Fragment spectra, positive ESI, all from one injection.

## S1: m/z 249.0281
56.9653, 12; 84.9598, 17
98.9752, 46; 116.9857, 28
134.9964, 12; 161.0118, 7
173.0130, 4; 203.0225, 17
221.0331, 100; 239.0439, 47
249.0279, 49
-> Likely calcium adduct ion: CaC7H13O7+. Confidence 0.95. Eluted at 0.3 min.

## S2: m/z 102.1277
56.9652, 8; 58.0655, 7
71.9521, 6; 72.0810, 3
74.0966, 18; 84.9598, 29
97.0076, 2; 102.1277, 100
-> The ion is C6H16N+. Eluted at 0.3 min.

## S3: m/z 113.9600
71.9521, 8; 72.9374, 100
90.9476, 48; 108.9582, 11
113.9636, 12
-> Likely inorganic or metal-containing ion. Confidence 0.80. Eluted at 0.3 min.

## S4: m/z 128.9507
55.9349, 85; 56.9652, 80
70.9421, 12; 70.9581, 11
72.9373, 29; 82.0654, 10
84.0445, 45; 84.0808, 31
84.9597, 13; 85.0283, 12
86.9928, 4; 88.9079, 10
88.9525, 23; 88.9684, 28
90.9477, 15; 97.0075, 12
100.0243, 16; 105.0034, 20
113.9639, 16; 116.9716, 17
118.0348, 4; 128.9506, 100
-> Likely inorganic or metal-containing ion. Confidence 0.80. Eluted at 0.3 min.

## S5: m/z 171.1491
55.0546, 6 <C4H7+>; 56.9651, 6
58.0656, 79 <C3H8N+>; 70.0653, 5 <C4H8N+>
72.0447, 14 <C3H6NO+ (loss of C6H13N)>; 72.0809, 4 <C4H10N+ (loss of C5H9NO)>
89.0709, 18 <C3H9N2O+ (loss of C6H10)>; 96.0806, 15 <C6H10N+ (loss of C3H9NO)>
107.9502, 4; 113.1071, 8 <C6H13N2+ (loss of C3H6O)>
114.0913, 5 <C6H12NO+ (loss of C3H7N)>; 116.9720, 12
125.9611, 7; 130.9664, 7
139.9874, 4; 148.9770, 18
149.0121, 9; 152.0705, 4
152.1067, 4; 153.1388, 8 <C9H17N2+ (loss of H2O)>
154.1224, 18 <C9H16NO+ (loss of NH3)>; 171.1491, 100 <precursor>
-> Ion C9H19N2O+, likely [M+H]+ of C9H18N2O; structure open. Confidence 0.75. Eluted at 0.3 min.

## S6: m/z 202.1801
62.0604, 18 <C2H8NO+>; 85.0649, 3 <C5H9O+>
102.0913, 51 <C5H12NO+>; 123.1164, 3 <C9H15+ (loss of C2H9NO2)>
202.1800, 100 <precursor>
-> [M+H]+ of C11H23NO2, probably 4-Hydroxy-1-(2-hydroxyethyl)-2,2,6,6-tetramethylpiperidine, CC1(C)CC(O)CC(C)(C)N1CCO. Class: Piperidines. Confidence 0.78. Eluted at 0.3 min.
Possible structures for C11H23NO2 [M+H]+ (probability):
- 78% 4-Hydroxy-1-(2-hydroxyethyl)-2,2,6,6-tetramethylpiperidine, CC1(C)CC(O)CC(C)(C)N1CCO
- 4% 1-(2-hydroxyethyl)-2,2,5,6-tetramethylpiperidin-4-ol, CC1C(O)CC(C)(C)N(CCO)C1C
- 4% 1-(2-hydroxyethyl)-2,2,5,5-tetramethylpiperidin-4-ol, CC1(C)CN(CCO)C(C)(C)CC1O
- 14% not listed

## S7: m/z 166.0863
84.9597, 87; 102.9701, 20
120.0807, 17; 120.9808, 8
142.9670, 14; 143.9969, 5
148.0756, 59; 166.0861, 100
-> Ion formula probably C9H12NO2+. Eluted at 0.4 min.

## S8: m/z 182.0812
113.9637, 5; 122.0599, 5 <C7H8NO+ (loss of C2H4O2)>
136.0756, 39 <C8H10NO+ (loss of CH2O2)>; 159.0131, 10
164.0704, 100 <C9H10NO2+ (loss of H2O)>; 164.1068, 4
165.0741, 5; 182.0810, 41 <precursor>
-> Ion C9H12NO3+, likely [M+H]+ of C9H11NO3; structure open. Confidence 0.85. Eluted at 0.4 min.
Possible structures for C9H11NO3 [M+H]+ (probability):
- 13% Tyrosine, NC(Cc1ccc(O)cc1)C(=O)O
- 87% not listed

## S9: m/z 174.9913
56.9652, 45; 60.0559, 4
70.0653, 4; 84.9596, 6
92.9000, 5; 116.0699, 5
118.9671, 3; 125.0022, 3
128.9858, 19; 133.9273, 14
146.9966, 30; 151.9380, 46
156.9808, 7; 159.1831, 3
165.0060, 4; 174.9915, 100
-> Likely inorganic or metal-containing ion. Confidence 0.80. Eluted at 0.4 min.

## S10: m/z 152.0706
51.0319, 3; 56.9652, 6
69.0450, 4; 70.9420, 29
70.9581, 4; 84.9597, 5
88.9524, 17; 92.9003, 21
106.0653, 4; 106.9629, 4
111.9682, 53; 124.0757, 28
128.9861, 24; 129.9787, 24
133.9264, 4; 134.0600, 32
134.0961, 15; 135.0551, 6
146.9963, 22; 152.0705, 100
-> The ion is C8H10NO2+. Eluted at 0.4 min.

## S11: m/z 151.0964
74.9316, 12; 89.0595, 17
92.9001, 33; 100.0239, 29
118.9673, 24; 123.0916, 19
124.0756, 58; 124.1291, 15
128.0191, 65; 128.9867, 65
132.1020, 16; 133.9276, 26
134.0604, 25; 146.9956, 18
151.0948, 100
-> Ion formula probably C6H15O4+. Eluted at 0.4 min.

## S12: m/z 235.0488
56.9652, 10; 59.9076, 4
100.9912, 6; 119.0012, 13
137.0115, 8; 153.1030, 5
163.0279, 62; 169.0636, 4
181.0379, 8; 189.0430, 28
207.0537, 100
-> Likely metal adduct ion. Confidence 0.90. Eluted at 0.4 min.

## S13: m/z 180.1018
56.9653, 23; 97.9914, 12
116.0017, 11; 116.9720, 28
126.8504, 3; 134.0122, 13
134.0962, 27 <C9H12N+ (loss of CH2O2)>; 139.9875, 5
155.9744, 5; 162.0913, 60 <C10H12NO+ (loss of H2O)>
180.1018, 100 <precursor>
-> [M+H]+ of C10H13NO2; best candidate, uncertain: fusaric acid, CCCCc1ccc(C(=O)O)nc1. Confidence 0.52. Eluted at 0.4 min.
Possible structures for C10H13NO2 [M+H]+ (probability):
- 52% fusaric acid, CCCCc1ccc(C(=O)O)nc1
- 48% not listed

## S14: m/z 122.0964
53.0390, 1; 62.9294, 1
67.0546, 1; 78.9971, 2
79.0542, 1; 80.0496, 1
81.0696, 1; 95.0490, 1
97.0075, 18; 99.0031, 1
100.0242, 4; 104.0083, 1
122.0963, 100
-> Ion formula probably C8H12N+. Eluted at 0.4 min.

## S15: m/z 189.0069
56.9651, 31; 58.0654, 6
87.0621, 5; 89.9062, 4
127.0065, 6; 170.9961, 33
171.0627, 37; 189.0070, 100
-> Mass differences fit H2O to 170.9961, C5H8O4 to 56.9651. Eluted at 0.4 min.

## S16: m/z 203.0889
85.0286, 4 <C4H5O2+>; 102.0916, 8
171.0628, 100 <C6H12NaO4+ (loss of CH4O)>; 198.0752, 4
203.0890, 49 <precursor>
-> Ion formula probably C7H16NaO5+. Confidence 0.83. Eluted at 0.5 min.

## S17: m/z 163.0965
59.0497, 26 <C3H7O+>; 71.0069, 6
84.9597, 11; 87.0440, 100 <C4H7O2+ (loss of C3H8O2)>
89.0597, 13 <C4H9O2+ (loss of C3H6O2)>; 116.9661, 28
132.0806, 15; 139.9822, 40
140.0296, 36
-> Ion C7H15O4+, likely [M+H]+ of C7H14O4; structure open. Confidence 0.85. Eluted at 0.6 min.

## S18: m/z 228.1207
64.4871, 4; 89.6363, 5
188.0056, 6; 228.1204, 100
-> The ion is C9H19NNaO4+. This ion alone may not settle the call. Eluted at 0.6 min.

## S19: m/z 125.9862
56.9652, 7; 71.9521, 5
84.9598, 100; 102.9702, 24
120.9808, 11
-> Likely calcium adduct ion: CaC3H4NO2+. Confidence 0.65. Eluted at 0.6 min.

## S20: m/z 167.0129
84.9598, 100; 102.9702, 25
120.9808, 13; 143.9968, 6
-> Likely inorganic or metal-containing ion. Confidence 0.80. Eluted at 0.6 min.

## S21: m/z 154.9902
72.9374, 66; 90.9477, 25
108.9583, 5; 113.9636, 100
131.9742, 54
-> Likely inorganic or metal-containing ion. Confidence 0.80. Eluted at 0.6 min.

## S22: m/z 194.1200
58.0656, 18 <C3H8N+>; 71.9521, 4
89.0597, 4; 130.9890, 4
135.0439, 57 <C8H7O2+ (loss of C3H9N)>; 136.0473, 3
176.1067, 4 <C11H14NO+ (loss of H2O)>; 194.1174, 100 <precursor>
-> Ion C11H16NO2+, likely [M+H]+ of C11H15NO2; structure open. Confidence 0.81. Eluted at 0.6 min.
Possible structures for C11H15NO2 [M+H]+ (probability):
- 20% Butyl 4-aminobenzoate, CCCCOC(=O)c1ccc(N)cc1
- 4% pentyl pyridine-4-carboxylate, CCCCCOC(=O)c1ccncc1
- 76% not listed

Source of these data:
Acquired on: Q Exactive
Method: C18 positive mode Q Exactive
Run type: blank
Data set: ONR Primary - Human-Plasma
Tags: GNPS, metabolomics, sleep, humans
